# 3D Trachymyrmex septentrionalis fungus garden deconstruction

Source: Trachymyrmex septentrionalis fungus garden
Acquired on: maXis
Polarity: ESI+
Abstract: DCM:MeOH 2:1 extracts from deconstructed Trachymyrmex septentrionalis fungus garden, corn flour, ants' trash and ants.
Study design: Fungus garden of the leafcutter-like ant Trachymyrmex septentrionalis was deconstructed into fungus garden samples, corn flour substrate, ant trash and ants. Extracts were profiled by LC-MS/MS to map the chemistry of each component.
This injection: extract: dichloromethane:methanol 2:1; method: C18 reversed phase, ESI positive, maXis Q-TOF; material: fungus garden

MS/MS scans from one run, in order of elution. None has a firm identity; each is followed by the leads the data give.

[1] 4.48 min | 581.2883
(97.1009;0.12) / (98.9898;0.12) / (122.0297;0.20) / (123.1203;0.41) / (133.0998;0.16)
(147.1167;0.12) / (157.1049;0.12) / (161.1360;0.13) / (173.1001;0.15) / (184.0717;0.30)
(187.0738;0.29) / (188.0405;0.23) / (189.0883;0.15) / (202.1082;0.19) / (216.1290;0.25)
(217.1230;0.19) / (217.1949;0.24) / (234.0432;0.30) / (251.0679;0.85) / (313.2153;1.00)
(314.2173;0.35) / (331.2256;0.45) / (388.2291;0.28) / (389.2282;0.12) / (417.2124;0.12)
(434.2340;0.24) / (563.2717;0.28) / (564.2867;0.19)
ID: Low-mass fragments fit 147.1167 C11H15+, 97.1009 C7H13+. No confident formula. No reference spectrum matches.

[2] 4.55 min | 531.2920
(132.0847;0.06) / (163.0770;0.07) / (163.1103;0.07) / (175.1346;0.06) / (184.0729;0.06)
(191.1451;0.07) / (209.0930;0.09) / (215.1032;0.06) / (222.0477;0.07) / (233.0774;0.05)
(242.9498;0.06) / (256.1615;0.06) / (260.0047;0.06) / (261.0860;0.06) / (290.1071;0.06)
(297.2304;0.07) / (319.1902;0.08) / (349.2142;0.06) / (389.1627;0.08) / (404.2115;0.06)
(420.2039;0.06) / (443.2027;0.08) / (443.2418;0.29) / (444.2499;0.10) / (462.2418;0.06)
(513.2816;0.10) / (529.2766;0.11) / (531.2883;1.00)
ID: Losses from the precursor: H2O to 513.2816. No confident formula. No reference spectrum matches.

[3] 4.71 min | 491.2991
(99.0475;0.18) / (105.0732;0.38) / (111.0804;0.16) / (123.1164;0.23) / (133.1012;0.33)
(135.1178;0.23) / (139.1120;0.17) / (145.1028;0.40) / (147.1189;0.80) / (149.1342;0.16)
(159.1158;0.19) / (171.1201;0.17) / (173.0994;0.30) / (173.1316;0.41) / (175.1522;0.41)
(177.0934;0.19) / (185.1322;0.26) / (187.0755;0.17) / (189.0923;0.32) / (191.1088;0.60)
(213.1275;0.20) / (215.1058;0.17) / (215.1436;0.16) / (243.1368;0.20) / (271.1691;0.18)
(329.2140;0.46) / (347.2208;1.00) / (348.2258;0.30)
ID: Tentative composition C28H43O7+. Another ion of the same compound would help confirm this.

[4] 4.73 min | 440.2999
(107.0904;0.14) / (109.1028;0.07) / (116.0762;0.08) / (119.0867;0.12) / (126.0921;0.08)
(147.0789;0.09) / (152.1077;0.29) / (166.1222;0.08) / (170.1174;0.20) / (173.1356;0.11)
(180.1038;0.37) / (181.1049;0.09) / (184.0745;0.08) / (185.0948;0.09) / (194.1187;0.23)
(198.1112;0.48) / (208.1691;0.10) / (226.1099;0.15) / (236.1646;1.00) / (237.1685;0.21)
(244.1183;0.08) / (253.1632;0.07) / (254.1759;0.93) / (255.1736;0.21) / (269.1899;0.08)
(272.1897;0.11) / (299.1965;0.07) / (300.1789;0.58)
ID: Tentative composition C24H42NO6+. A better scan would help confirm this. (p = 0.85).
Annotated peaks: 254.1759: C14H24NO3+ | 244.1183: C11H18NO5+ | 236.1646: C14H22NO2+ | 208.1691: C13H22NO+ | 194.1187: C11H16NO2+ | 170.1174: C9H16NO2+ | 166.1222: C10H16NO+ | 152.1077: C9H14NO+ | 126.0921: C7H12NO+ | 119.0867: C9H11+

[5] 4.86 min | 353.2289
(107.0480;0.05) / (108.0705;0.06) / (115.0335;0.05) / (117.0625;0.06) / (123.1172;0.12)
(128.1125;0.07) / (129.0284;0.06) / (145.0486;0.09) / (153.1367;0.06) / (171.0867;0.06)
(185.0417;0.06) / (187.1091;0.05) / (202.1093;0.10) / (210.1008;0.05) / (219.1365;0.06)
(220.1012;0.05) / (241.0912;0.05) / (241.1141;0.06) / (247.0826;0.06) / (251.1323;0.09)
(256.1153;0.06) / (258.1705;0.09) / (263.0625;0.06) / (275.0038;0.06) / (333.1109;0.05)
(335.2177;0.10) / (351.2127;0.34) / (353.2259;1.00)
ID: Low-mass fragments fit 123.1172 C9H15+. Candidate ion formulas, none certain: C15H33N2O7+ (score 0.16, explains 32%). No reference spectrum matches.

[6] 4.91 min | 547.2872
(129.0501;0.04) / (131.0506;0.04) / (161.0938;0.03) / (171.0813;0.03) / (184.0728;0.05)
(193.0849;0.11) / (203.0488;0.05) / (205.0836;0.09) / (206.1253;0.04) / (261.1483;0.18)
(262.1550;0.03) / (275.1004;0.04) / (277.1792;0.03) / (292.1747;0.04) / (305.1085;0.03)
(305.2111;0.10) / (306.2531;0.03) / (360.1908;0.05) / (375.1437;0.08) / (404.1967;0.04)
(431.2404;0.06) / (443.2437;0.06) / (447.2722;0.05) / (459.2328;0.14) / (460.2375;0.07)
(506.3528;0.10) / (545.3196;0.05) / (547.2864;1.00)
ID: Tentative composition C28H44NaO9+. (p = 0.54).
Annotated peaks: 547.2864: C28H44NaO9+ (precursor) | 447.2722: C24H40NaO6+ | 431.2404: C23H36NaO6+ | 375.1437: C18H24NaO7+ | 360.1908: C19H29NaO5+• | 205.0836: C10H14NaO3+ | 193.0849: C9H14NaO3+ | 184.0728: C9H12O4+• | 171.0813: C12H11O+ | 161.0938: C9H14NaO+ | 131.0506: C9H7O+

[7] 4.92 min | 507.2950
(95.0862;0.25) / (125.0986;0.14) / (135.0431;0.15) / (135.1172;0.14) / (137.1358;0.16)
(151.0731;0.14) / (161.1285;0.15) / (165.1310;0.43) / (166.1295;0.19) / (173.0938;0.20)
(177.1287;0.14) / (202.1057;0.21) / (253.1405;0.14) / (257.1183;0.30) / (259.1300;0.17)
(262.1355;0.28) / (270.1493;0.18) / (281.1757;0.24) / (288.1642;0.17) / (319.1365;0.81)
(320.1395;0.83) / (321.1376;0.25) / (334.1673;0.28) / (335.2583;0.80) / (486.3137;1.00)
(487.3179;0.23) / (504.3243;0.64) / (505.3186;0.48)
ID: Low-mass fragments fit 135.1172 C10H15+, 95.0862 C7H11+. No confident formula. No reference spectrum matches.

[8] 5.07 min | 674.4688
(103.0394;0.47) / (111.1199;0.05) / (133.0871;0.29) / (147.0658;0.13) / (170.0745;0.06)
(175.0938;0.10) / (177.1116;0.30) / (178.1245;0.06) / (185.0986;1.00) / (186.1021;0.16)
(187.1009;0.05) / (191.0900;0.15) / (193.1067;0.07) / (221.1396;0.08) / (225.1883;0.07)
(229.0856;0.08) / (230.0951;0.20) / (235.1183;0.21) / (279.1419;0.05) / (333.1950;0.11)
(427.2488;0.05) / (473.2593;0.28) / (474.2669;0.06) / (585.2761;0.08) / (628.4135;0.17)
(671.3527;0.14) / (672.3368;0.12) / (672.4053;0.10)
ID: Low-mass fragments fit 133.0871 C6H13O3+, 103.0394 C4H7O3+. Commonly read as 133.0871 (polyethylene glycol unit), though other structures fit. No confident formula. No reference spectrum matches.

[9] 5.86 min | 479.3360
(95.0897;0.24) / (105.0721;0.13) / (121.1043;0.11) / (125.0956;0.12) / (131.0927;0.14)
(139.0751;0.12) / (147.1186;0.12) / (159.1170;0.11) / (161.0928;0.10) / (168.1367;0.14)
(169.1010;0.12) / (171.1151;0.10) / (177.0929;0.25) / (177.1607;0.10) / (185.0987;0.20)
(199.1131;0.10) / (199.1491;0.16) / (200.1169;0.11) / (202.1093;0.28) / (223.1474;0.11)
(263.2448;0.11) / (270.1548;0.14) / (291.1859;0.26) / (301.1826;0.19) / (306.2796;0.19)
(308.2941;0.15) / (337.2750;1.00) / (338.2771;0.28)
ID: Low-mass fragments fit 159.1170 C12H15+. No confident formula. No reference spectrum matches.

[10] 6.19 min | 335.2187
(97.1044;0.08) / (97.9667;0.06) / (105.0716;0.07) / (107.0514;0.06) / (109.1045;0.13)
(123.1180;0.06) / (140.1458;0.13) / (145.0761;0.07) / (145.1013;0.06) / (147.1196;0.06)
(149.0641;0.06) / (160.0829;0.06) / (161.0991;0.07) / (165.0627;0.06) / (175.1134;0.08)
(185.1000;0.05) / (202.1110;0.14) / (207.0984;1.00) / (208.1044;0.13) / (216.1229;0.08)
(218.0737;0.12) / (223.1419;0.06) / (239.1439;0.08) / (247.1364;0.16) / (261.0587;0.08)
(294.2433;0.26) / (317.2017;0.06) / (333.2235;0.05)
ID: Tentative composition C18H32NaO4+. Some main peaks are unassigned, so the spectrum may be mixed.

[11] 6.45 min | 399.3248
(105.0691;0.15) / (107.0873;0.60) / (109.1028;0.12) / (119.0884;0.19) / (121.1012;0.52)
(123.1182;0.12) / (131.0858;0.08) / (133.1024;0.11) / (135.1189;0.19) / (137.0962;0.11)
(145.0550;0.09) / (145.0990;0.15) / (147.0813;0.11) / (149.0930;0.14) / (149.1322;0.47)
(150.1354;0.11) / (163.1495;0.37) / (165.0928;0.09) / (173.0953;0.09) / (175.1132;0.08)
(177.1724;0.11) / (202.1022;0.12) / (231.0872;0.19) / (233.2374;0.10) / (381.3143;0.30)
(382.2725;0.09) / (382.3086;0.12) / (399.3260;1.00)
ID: The ion is C27H43O2+.

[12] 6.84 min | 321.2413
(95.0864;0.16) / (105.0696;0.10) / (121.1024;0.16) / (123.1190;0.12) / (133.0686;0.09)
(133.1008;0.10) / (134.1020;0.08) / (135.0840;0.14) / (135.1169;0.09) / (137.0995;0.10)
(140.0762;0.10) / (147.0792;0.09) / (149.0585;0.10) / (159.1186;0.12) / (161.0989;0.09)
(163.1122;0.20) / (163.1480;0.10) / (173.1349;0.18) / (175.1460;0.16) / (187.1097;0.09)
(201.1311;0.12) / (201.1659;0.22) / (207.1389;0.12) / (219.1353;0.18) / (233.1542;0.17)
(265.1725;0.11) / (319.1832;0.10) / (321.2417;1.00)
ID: The ion is C20H33O3+. A better scan would help confirm this.

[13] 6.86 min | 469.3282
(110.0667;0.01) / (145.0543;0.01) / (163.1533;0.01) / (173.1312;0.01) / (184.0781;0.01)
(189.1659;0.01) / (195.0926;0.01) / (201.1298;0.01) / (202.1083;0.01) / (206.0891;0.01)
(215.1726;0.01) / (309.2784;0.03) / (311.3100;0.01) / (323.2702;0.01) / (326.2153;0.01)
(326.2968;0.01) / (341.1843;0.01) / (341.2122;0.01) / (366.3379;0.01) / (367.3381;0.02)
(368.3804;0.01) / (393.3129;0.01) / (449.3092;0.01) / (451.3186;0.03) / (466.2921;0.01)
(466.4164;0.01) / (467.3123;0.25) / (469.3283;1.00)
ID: Tentative composition C28H46NaO4+. A better scan would help confirm this.

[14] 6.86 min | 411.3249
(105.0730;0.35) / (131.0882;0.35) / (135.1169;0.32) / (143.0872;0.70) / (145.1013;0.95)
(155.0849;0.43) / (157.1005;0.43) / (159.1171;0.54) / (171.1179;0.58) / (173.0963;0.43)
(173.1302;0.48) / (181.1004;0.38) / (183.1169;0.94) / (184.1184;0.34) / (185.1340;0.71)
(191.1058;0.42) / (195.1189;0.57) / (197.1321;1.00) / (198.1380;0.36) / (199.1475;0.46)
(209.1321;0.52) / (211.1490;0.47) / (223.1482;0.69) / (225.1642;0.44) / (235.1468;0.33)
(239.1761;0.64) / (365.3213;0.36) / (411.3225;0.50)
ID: Losses from the precursor: CH2O2 to 365.3213. Low-mass fragments fit 171.1179 C13H15+, 159.1171 C12H15+, 145.1013 C11H13+, 135.1169 C10H15+. Candidate ion formulas, none certain: C26H44NaO2+ (score 0.13, explains 81%). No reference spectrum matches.

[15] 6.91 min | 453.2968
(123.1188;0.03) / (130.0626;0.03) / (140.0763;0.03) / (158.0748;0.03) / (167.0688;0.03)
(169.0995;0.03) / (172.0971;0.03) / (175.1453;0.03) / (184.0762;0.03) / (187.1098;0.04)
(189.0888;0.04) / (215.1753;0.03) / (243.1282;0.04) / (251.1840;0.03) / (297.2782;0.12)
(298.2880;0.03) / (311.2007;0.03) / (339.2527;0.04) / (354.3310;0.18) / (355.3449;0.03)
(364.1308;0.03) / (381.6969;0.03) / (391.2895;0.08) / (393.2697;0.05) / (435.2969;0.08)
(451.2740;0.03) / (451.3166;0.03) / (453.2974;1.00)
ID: The ion is C27H42NaO4+. Another ion of the same compound would help confirm this.

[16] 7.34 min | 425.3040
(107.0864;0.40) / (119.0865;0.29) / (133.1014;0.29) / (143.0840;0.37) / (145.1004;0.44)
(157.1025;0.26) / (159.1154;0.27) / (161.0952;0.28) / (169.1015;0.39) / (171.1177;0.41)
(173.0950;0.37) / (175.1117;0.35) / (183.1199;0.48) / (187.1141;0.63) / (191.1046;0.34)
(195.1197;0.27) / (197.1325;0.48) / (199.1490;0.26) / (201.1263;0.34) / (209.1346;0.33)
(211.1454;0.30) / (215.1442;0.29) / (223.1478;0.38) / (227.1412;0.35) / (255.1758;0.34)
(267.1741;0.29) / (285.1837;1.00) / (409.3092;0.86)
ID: The ion is C28H41O3+. A better scan would help confirm this.

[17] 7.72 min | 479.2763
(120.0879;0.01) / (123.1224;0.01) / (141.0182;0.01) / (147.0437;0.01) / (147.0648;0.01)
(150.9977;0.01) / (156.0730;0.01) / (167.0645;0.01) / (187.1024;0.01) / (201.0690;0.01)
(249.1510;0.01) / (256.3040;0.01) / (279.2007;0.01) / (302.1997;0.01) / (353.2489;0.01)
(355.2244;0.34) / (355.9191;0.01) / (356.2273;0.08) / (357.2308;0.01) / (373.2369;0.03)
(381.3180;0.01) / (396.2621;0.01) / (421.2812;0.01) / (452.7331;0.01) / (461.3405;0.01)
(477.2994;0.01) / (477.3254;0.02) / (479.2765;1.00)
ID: Tentative composition C28H40NaO5+. Likely class: Prenol lipids. (p = 0.54).
Annotated peaks: 479.2765: C28H40NaO5+ (precursor) | 355.2244: C21H32NaO3+

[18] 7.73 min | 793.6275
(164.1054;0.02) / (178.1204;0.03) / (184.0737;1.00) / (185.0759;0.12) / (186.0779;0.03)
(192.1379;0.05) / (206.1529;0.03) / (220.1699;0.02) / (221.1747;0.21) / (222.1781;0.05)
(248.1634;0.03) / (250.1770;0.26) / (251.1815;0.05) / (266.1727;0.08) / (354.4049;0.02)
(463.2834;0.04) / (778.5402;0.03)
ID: A weak lead: SM 41:5;O2, C46H85N2O6P, [M+H]+. (p = 0.64).
Annotated peaks: 192.1379: C12H18NO+ | 184.0737: C5H15NO4P+

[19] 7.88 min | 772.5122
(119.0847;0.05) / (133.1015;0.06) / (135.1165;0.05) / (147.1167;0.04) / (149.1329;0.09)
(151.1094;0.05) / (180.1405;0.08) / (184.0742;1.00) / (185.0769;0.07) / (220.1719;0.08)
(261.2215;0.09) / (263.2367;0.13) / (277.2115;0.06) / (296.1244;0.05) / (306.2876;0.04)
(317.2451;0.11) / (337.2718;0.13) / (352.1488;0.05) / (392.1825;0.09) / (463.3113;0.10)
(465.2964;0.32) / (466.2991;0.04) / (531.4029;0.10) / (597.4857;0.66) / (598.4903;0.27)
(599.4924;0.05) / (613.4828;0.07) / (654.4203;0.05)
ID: Probably PS 35:3, C41H74NO10P, as [M+H]+. (p = 0.84).
Annotated peaks: 531.4029: C33H55O5+ | 465.2964: C23H46O7P+ | 263.2367: C18H31O+ | 261.2215: C18H29O+ | 220.1719: C14H22NO+ | 184.0742: C5H15NO4P+ | 149.1329: C11H17+ | 147.1167: C11H15+ | 135.1165: C10H15+ | 133.1015: C10H13+
